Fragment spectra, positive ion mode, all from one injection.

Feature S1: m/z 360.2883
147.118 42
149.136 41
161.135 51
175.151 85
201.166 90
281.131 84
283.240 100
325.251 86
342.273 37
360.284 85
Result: Mass differences fit H2O + NH3 to 325.251. By mass alone: 147.118 C11H15+. Formula: undetermined. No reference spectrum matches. It comes off at 279 s.

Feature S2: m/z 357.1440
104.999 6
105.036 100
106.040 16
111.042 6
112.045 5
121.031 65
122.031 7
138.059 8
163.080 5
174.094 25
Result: Tentative composition C19H21N2O5+. A better scan would help confirm this. Some main peaks are unassigned, so the spectrum may be mixed. It comes off at 212 s.

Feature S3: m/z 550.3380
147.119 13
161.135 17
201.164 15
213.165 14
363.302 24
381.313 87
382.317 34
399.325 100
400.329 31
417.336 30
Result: Ion formula C27H52NO8S+; adduct and structure open. It comes off at 296 s.

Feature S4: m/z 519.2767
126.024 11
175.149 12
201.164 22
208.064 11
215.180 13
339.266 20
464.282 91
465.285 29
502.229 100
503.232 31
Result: Formula: undetermined. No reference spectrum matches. It comes off at 241 s.

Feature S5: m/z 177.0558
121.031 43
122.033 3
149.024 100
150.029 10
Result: Tentative composition C10H9O3+. A better scan would help confirm this. (p = 0.85). It comes off at 294 s.
Candidates for C10H10O4 [M+H-H2O]+, with the chance of each: 48% Monoethyl phthalate, CCOC(=O)c1ccccc1C(=O)O; 52% other
Peaks: 149.024 C8H5O3+

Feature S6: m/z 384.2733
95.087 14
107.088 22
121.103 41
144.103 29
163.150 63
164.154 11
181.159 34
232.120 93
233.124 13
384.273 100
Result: Tentatively the lipid CAR 14:2;O (C21H37NO5, [M+H]+). (p = 0.60). It comes off at 290 s.
Peaks: 384.273 precursor; 232.120 C10H18NO5+; 181.159 C12H21O+; 163.150 C12H19+; 144.103 C7H14NO2+; 121.103 C9H13+; 95.087 C7H11+

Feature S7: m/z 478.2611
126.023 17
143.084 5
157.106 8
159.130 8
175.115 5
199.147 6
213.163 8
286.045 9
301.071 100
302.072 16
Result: Ion formula C26H40NO5S+; adduct and structure open. A better scan would help confirm this. Some main peaks are unassigned, so the spectrum may be mixed. It comes off at 213 s.

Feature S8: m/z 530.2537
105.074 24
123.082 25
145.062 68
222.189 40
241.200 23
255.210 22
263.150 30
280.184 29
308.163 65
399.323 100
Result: By mass alone: 123.082 C8H11O+. Formula: undetermined. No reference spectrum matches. It comes off at 286 s.

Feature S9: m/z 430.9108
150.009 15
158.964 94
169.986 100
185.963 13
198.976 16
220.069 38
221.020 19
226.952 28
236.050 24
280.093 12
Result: Reads as salt cluster ion (C6O6F9Na4+). A better scan would help confirm this. (p = 0.93). It comes off at 15 s.

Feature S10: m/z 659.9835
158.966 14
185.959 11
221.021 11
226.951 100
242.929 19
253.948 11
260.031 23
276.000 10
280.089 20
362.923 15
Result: Likely inorganic or metal-containing ion. A better scan would help confirm this. (p = 0.78). It comes off at 14 s.

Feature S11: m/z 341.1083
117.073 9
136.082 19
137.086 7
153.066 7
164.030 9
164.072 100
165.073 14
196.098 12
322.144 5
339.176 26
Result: Likely formula C16H18N2O5 ([M+Na]+, ion C16H18N2NaO5+). Another ion of the same compound would help confirm this. (p = 0.85). It comes off at 208 s.
Peaks: 196.098 C10H14NO3+; 164.072 C9H10NO2+

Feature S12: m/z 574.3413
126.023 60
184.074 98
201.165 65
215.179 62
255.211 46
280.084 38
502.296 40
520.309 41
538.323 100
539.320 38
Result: Mass differences fit 2 H2O to 538.323, 3 H2O to 520.309. Formula: undetermined. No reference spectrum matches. It comes off at 291 s.

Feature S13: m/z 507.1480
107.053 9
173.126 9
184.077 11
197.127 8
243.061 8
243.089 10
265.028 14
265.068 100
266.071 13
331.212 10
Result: Tentative composition C24H20N8NaO4+. A better scan would help confirm this. (p = 0.77). It comes off at 205 s.
Peaks: 184.077 C12H10NO+

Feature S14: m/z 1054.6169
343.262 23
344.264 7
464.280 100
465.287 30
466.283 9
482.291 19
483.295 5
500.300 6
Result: [2M+NH4]+ of C26H46O8S; a weak lead is CC(CCC(CCO)OS(=O)(=O)O)C1CCC2C3C(O)CC4CC(O)CCC4(C)C3CC(O)C12C or something close to it. Another ion of the same compound would help confirm this. (p = 0.52). It comes off at 276 s.
Peaks: 343.262 C23H35O2+

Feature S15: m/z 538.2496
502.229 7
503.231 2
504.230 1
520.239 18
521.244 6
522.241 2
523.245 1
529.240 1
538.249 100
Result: Mass differences fit H2O to 520.239, 2 H2O to 502.229. Formula: undetermined. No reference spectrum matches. It comes off at 240 s.

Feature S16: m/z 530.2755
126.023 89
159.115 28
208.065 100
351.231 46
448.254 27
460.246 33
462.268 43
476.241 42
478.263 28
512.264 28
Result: Likely formula C26H43NO8S ([M+H]+, ion C26H44NO8S+). Class: Steroids and steroid derivatives. (p = 0.82). It comes off at 218 s.
Peaks: 512.264 C26H42NO7S+; 448.254 C25H38NO4S+; 351.231 C24H31O2+; 208.065 C7H14NO4S+; 126.023 C2H8NO3S+

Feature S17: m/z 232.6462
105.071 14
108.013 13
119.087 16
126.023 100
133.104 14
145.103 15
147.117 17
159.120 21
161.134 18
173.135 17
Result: Formula: undetermined. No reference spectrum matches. It comes off at 235 s.

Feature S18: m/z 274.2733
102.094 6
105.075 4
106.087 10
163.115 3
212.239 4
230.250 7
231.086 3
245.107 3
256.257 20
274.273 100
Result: Tentative composition C16H36NO2+. It comes off at 291 s.

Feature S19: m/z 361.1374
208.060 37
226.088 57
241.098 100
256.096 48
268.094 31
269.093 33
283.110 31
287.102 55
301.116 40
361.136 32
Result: Likely formula C18H20N2O6 ([M+H]+, ion C18H21N2O6+). A better scan would help confirm this. (p = 0.72). It comes off at 191 s.
Peaks: 287.102 C15H15N2O4+; 283.110 C16H15N2O3+; 269.093 C15H13N2O3+; 256.096 C15H14NO3+; 241.098 C14H13N2O2+; 226.088 C14H12NO2+; 208.060 C10H10NO4+

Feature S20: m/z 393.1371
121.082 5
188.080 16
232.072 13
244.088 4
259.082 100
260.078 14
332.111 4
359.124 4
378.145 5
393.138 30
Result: [M+H]+ of C17H20N4O7; a weak lead is Riboflavol, Cc1cc2nc3c(=O)n(O)c(=O)nc-3n(CC(O)C(O)C(O)CO)c2cc1C or something close to it. Class: Pteridines and derivatives. (p = 0.57). It comes off at 182 s.
Candidates for C17H20N4O7 [M+H]+, with the chance of each: 37% Riboflavol, Cc1cc2nc3c(=O)n(O)c(=O)nc-3n(CC(O)C(O)C(O)CO)c2cc1C; 21% Cc1cc2nc3c(=O)[nH]c(=O)nc-3n(CC(O)C(O)C(O)CO)c2cc1CO; 7% COc1cc2c(cc1C)nc1c(=O)[nH]c(=O)nc-1n2CC(O)C(O)C(O)CO; 35% other
Peaks: 393.138 precursor; 260.078 C10H14NO7+; 244.088 C16H10N3+; 232.072 C11H10N3O3+

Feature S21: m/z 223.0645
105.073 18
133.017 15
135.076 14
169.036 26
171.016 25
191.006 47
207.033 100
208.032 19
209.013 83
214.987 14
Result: Likely metal adduct ion. (p = 0.67). It comes off at 282 s.

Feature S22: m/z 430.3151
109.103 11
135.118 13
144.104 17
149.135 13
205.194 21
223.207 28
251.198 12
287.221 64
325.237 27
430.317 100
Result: Probably CAR 16:1;O2, C23H43NO6, as [M+H]+. A better scan would help confirm this. (p = 0.77). It comes off at 290 s.
Peaks: 430.317 precursor; 325.237 C19H33O4+; 287.221 C16H31O4+; 223.207 C15H27O+; 205.194 C15H25+; 144.104 C7H14NO2+; 135.118 C10H15+; 109.103 C8H13+

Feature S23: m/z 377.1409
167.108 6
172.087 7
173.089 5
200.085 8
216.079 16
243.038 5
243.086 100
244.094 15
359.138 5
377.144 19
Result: [M+H]+ of C17H20N4O6; best candidate, uncertain: Riboflavin, Cc1cc2nc3c(=O)[nH]c(=O)nc-3n(CC(O)C(O)C(O)CO)c2cc1C. Class: Pteridines and derivatives. (p = 0.58). It comes off at 165 s.
Candidates for C17H20N4O6 [M+H]+, with the chance of each: 58% Riboflavin, Cc1cc2nc3c(=O)[nH]c(=O)nc-3n(CC(O)C(O)C(O)CO)c2cc1C; 42% other
Peaks: 377.144 precursor; 359.138 C17H19N4O5+; 244.094 C9H14N3O5+; 243.038 C7H7N4O6+; 172.087 C10H10N3+; 167.108 C10H15O2+

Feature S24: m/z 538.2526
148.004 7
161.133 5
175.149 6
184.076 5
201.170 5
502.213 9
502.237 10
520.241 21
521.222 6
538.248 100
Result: Mass differences fit H2O to 520.241, 2 H2O to 502.237. Formula candidates: C29H36N3O7+, score 0.72. If right, neutral C29H35N3O7, [M+H]+. Under C29H36N3O7+: main product ions: 520.241 C29H34N3O6+, 502.237 C29H32N3O5+, 184.076 C12H10NO+, 175.149 C13H19+, 161.133 C12H17+. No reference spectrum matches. It comes off at 282 s.

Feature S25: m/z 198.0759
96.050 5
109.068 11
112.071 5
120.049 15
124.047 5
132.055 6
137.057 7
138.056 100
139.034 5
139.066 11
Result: Likely formula C9H11NO4 ([M+H]+, ion C9H12NO4+). (p = 0.80). It comes off at 172 s.
Peaks: 138.056 C7H8NO2+

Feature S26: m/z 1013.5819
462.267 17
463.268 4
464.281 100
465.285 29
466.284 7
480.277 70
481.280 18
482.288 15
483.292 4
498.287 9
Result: Tentative composition C52H89N2O13S2+. Another ion of the same compound would help confirm this. (p = 0.62). It comes off at 229 s.

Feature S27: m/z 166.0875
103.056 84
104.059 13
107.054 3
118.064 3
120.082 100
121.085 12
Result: Tentative composition C9H12NO2+. A better scan would help confirm this. (p = 0.77). It comes off at 30 s.
Peaks: 120.082 C8H10N+; 103.056 C8H7+

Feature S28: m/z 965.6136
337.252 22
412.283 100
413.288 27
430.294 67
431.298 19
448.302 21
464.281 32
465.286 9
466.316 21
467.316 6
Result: Likely formula C27H46O5S ([2M+H]+, ion C54H93O10S2+). Another ion of the same compound would help confirm this. (p = 0.74). It comes off at 273 s.
Peaks: 337.252 C24H33O+

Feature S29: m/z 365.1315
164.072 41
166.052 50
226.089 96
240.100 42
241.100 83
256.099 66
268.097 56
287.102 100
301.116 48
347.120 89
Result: Reads as calcium adduct ion (CaC17H27NO3S+). (p = 0.51). It comes off at 167 s.

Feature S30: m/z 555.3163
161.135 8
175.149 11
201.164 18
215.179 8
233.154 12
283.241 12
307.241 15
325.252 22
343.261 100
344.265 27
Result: Likely CC(CC(=O)O)C1CCC2C3C(O)CC4CC(OC5OC(C(=O)O)C(O)C(O)C5O)CCC4(C)C3CCC12C or a close isomer (C29H46O10, [M+H]+). (p = 0.90). It comes off at 276 s.
Candidates for C29H46O10 [M+H]+, with the chance of each: 44% CC(CC(=O)O)C1CCC2C3C(O)CC4CC(OC5OC(C(=O)O)C(O)C(O)C5O)CCC4(C)C3CCC12C; 6% CC(CC(=O)OC1OC(C(=O)O)C(O)C(O)C1O)C1CCC2C3C(O)CC4CC(O)CCC4(C)C3CCC12C; 5% CC(CC(=O)O)C1CCC2C3CCC4CC(OC5OC(C(=O)O)C(O)C(O)C5O)CCC4(C)C3CC(O)C12C (in silico); 45% other
Peaks: 343.261 C23H35O2+; 325.252 C23H33O+; 283.241 C21H31+; 233.154 C15H21O2+; 215.179 C16H23+; 201.164 C15H21+; 175.149 C13H19+

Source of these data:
Source given for the study: animalia
Mass spectrometer: maXis
Preparation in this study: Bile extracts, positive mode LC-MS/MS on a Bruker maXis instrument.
Method: positive mode LC-MS/MS, maXis
Material: bile
Study: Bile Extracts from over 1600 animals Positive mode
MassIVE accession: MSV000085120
